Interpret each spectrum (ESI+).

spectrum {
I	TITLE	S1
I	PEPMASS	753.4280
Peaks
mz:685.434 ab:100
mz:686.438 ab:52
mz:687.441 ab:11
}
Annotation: Candidate ion formulas, none certain: C40H65O11S+ (score 0.09, explains 94%). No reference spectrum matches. Retention 420 s.

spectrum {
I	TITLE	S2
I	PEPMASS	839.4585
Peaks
mz:448.280 ab:100
mz:336.218 ab:88
mz:504.239 ab:88
mz:287.133 ab:69
mz:318.206 ab:38
mz:420.285 ab:36
mz:235.166 ab:33
mz:392.172 ab:29
mz:449.285 ab:29
mz:821.442 ab:27 C38H61N8O12+ loss of H2O
mz:505.244 ab:22
mz:839.448 ab:22 C38H63N8O13+ precursor
mz:430.267 ab:21
mz:822.444 ab:19
mz:218.110 ab:19
mz:337.221 ab:18
mz:290.213 ab:16 C18H28NO2+
mz:533.301 ab:14
mz:421.286 ab:14
mz:399.200 ab:11
mz:727.385 ab:11 C33H55N6O12+
mz:252.191 ab:11
}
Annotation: Tentative composition C38H63N8O13+. Retention 205 s.
Ranked candidates for C38H64N8O14 [M+H-H2O]+: 15% Diperamycin, CCCCCCC1CCC(O)(C(C)(O)C(=O)NC2C(=O)N3NCCCC3C(=O)N(O)C(COC)C(=O)NCC(=O)N3NCCCC3C(=O)N(O)C(C)C(=O)OC2C)OC1C; 7% Aurantimycin-A, COCC1C(O)=NCC(=O)N2NCCCC2C(=O)N(O)C(C)C(=O)OC(C(C)C)C(NC(=O)C(C)(O)C2(O)CCC(CC(C)C)C(C)O2)C(=O)N2NCCCC2C(=O)N1O; 78% other

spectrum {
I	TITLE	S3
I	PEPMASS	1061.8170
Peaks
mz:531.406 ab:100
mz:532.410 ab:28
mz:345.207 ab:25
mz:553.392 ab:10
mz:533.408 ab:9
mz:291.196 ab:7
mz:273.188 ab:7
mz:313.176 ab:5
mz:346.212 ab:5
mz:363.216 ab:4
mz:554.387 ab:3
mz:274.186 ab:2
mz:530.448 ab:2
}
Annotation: Tentative composition C60H117O10S2+. Some main peaks are unassigned, so the spectrum may be mixed. Retention 350 s.

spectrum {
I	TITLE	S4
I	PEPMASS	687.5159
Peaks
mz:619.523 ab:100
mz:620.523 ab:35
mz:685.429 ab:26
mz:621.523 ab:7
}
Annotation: Likely inorganic or metal-containing ion. Retention 476 s.

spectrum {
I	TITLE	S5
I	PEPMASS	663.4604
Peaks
mz:495.266 ab:100 C30H40O4P+
mz:551.329 ab:75 C34H48O4P+
mz:439.205 ab:65 C26H32O4P+
mz:607.391 ab:56 C38H56O4P+ loss of C4H8
mz:496.269 ab:34
mz:383.142 ab:30 C22H24O4P+
mz:552.330 ab:30
mz:608.395 ab:22
mz:440.210 ab:18
mz:663.456 ab:13 C42H64O4P+ precursor
mz:327.081 ab:9
mz:384.146 ab:7
mz:553.335 ab:6
mz:497.269 ab:5
mz:441.211 ab:4
mz:609.402 ab:3
mz:307.107 ab:3
mz:251.044 ab:2
mz:328.080 ab:2
}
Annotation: [M+H]+ of C42H63O4P, probably Tris(2,4-di-tert-butylphenyl)phosphate, CC(C)(C)c1ccc(OP(=O)(Oc2ccc(C(C)(C)C)cc2C(C)(C)C)Oc2ccc(C(C)(C)C)cc2C(C)(C)C)c(C(C)(C)C)c1. Retention 416 s.
Ranked candidates for C42H63O4P [M+H]+: 84% Tris(2,4-di-tert-butylphenyl)phosphate, CC(C)(C)c1ccc(OP(=O)(Oc2ccc(C(C)(C)C)cc2C(C)(C)C)Oc2ccc(C(C)(C)C)cc2C(C)(C)C)c(C(C)(C)C)c1; 16% other

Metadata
Source given for the study: Marine Actinomycetes
Acquired on: micrOTOF-Q II
Preparation in this study: Small-scale cultures in ISP2 medium extracted with butanol; analysed by LC-MS on a micrOTOF-Q II.
Strain: CNX117
Medium: ISP2
Material: culture extract
Extract: butanol
Project: 1000Actinomycetes-Butanol
Tags: Actinomyces, Streptomyces, Marine Natural Products
